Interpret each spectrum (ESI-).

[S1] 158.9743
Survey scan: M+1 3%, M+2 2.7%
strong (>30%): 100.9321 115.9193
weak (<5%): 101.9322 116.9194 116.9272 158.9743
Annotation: Reads as inorganic or metal-containing ion. (p = 0.80). RT 20.3 min. Energy setting: 21.5.

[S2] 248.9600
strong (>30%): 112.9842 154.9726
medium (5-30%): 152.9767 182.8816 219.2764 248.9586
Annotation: Reads as inorganic or metal-containing ion. (p = 0.80). RT 20.3 min. Energy setting: 21.5.

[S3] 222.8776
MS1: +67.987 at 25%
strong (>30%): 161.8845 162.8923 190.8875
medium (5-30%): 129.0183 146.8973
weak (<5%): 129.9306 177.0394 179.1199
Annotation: Reads as inorganic or metal-containing ion. (p = 0.80). RT 20.4 min. Energy setting: 21.5.

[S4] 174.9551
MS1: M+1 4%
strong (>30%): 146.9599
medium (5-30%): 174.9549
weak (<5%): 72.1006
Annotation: Reads as inorganic or metal-containing ion. A better scan would help confirm this. (p = 0.78). RT 20.4 min. Energy setting: 21.5.

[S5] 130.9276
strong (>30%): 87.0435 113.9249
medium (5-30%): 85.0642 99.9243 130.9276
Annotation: Reads as inorganic or metal-containing ion. (p = 0.80) The spectrum may be mixed. RT 20.4 min. Energy setting: 21.5.

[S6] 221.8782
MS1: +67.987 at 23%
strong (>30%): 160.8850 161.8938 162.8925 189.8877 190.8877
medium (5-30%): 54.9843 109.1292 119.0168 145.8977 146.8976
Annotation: Reads as inorganic or metal-containing ion. (p = 0.80). RT 20.4 min. Energy setting: 21.5.

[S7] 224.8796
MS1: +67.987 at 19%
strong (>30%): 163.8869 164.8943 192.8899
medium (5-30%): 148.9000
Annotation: Reads as inorganic or metal-containing ion. (p = 0.80). RT 20.4 min. Energy setting: 21.5.

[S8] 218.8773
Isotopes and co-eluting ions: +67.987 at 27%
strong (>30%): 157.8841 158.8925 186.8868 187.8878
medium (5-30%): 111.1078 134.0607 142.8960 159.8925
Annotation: Reads as inorganic or metal-containing ion. (p = 0.80). RT 20.4 min. Energy setting: 21.5.

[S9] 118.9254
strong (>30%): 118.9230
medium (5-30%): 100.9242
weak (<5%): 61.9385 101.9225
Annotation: Reads as inorganic or metal-containing ion. A better scan would help confirm this. (p = 0.78) The spectrum may be mixed. RT 20.4 min. Energy setting: 21.5.

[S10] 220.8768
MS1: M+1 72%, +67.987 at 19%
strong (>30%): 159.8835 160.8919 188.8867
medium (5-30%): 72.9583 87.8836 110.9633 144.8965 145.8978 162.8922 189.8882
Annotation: Reads as inorganic or metal-containing ion. (p = 0.80). RT 20.4 min. Energy setting: 21.5.

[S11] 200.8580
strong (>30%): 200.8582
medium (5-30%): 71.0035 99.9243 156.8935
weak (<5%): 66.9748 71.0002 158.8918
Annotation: Reads as inorganic or metal-containing ion. A better scan would help confirm this. (p = 0.78). RT 20.4 min. Energy setting: 21.5.

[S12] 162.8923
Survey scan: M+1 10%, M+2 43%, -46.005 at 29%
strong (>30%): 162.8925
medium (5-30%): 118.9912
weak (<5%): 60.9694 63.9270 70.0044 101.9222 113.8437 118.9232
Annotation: Reads as inorganic or metal-containing ion. (p = 0.65). RT 20.4 min. Energy setting: 21.5.

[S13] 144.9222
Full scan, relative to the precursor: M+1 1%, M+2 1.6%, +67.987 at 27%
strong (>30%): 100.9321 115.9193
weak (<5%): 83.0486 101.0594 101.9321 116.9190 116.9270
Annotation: Reads as inorganic or metal-containing ion. (p = 0.80). RT 20.4 min. Energy setting: 21.5.

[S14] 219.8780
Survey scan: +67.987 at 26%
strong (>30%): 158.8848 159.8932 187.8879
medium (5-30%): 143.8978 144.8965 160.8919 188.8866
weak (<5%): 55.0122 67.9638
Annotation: Reads as inorganic or metal-containing ion. (p = 0.80). RT 20.4 min. Energy setting: 21.5.

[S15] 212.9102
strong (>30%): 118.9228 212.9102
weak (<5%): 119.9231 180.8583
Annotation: Reads as inorganic or metal-containing ion. (p = 0.80). RT 20.4 min. Energy setting: 21.5.

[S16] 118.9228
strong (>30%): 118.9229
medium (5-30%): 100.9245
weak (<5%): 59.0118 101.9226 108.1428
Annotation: Reads as inorganic or metal-containing ion. (p = 0.65) The spectrum may be mixed. RT 20.4 min. Energy setting: 21.5.

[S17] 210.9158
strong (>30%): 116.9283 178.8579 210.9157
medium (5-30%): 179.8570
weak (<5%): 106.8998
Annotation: Reads as inorganic or metal-containing ion. (p = 0.80). RT 20.4 min. Energy setting: 21.5.

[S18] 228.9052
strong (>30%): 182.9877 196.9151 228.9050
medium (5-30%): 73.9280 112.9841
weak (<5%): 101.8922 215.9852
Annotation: Reads as inorganic or metal-containing ion. (p = 0.80) The spectrum may be mixed. RT 20.4 min. Energy setting: 21.5.

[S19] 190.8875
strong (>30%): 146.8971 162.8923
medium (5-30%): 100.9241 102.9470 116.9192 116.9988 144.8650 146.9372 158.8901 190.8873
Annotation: Reads as inorganic or metal-containing ion. (p = 0.80) The spectrum may be mixed. RT 20.4 min. Energy setting: 21.5.

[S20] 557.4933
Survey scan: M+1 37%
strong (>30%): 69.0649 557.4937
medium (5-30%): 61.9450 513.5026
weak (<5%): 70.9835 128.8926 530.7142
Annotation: Tentative composition C37H65O3-. A better scan would help confirm this. RT 20.4 min. Energy setting: 21.5.

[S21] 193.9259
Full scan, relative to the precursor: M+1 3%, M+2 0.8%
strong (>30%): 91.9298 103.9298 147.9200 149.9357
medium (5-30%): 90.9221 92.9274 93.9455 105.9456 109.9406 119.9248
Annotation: Reads as inorganic or metal-containing ion. (p = 0.80). RT 20.4 min. Energy setting: 21.5.

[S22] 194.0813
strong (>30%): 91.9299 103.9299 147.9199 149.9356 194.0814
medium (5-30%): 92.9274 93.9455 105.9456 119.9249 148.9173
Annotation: Reads as inorganic or metal-containing ion. (p = 0.80) The spectrum may be mixed. RT 20.4 min. Energy setting: 21.5.

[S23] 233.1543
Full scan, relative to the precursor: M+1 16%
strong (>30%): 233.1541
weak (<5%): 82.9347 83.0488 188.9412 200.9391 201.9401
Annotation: Reads as inorganic or metal-containing ion. A better scan would help confirm this. (p = 0.78). RT 20.5 min. Energy setting: 21.5.

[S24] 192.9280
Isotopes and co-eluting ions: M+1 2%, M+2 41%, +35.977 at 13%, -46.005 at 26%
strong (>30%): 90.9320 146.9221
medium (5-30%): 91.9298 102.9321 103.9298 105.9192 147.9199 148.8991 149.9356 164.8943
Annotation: Reads as inorganic or metal-containing ion. (p = 0.80). RT 20.5 min. Energy setting: 21.5.

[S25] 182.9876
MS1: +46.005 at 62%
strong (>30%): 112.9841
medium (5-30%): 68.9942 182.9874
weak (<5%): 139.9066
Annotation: Reads as inorganic or metal-containing ion. A better scan would help confirm this. (p = 0.78). RT 20.5 min. Energy setting: 21.5.

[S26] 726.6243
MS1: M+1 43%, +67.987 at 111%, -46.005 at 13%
strong (>30%): 680.6194 [C42H82NO5- loss of CH2O2]
weak (<5%): 158.8506 159.9173 367.6788 374.9827 436.1873 548.7153
Annotation: Tentative composition C43H84NO7-. Likely class: Sphingolipids. (p = 0.80). RT 20.5 min. Energy setting: 21.5.

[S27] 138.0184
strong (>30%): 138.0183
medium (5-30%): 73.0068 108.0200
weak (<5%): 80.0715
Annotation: Reads as inorganic or metal-containing ion. A better scan would help confirm this. (p = 0.78). RT 20.5 min. Energy setting: 21.5.

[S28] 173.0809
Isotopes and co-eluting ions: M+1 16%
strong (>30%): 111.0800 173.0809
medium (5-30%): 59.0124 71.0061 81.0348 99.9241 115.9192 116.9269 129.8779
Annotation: Reads as inorganic or metal-containing ion. A better scan would help confirm this. (p = 0.78). RT 20.6 min. Energy setting: 21.5.

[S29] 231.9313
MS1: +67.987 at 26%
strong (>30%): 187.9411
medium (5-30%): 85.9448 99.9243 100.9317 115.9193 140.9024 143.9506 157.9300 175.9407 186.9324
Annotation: Reads as inorganic or metal-containing ion. (p = 0.80). RT 20.6 min. Energy setting: 21.5.

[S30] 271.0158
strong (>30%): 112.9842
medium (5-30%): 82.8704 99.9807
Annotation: Reads as inorganic or metal-containing ion. A better scan would help confirm this. (p = 0.78). RT 20.6 min. Energy setting: 21.5.

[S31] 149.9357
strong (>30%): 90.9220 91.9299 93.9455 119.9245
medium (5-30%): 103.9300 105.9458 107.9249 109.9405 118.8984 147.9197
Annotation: Reads as inorganic or metal-containing ion. (p = 0.80). RT 20.6 min. Energy setting: 21.5.

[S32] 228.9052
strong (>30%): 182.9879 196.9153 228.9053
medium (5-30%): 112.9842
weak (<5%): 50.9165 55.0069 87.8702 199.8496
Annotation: Reads as inorganic or metal-containing ion. (p = 0.80). RT 20.6 min. Energy setting: 21.5.

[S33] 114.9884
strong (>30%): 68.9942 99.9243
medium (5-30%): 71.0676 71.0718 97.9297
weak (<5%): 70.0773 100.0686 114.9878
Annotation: Reads as inorganic or metal-containing ion. A better scan would help confirm this. (p = 0.78) The spectrum may be mixed. RT 20.6 min. Energy setting: 21.5.

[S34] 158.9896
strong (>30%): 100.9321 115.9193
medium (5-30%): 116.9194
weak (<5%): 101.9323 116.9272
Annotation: Reads as inorganic or metal-containing ion. (p = 0.80) The spectrum may be mixed. RT 20.6 min. Energy setting: 21.5.

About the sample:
Source: Solanum lycopersicum
Instrument: Thermo Q Exactive Plus Orbitrap
Strain: Moneymaker
Treatment: control (no waterlogging)
Extract: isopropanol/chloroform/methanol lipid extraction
Method: C30 reversed phase, negative mode
Material: roots
Sample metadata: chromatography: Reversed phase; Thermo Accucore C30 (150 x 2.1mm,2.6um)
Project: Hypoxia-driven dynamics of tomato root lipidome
